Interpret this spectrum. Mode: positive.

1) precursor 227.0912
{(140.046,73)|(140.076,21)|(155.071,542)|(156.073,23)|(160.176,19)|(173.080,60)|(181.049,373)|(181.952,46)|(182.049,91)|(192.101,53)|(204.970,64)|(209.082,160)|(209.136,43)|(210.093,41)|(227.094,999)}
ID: Likely calcium adduct ion: CaC5H19N2O5+. Estimated probability 0.69. Elutes at 2.6 min.

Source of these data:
Sample origin: Homo sapiens
Instrument: maXis
Study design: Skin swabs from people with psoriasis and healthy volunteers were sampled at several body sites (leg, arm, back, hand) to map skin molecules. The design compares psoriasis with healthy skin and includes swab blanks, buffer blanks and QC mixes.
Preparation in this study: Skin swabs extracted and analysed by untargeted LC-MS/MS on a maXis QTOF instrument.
Material: skin swab
Clinical group: healthy
Data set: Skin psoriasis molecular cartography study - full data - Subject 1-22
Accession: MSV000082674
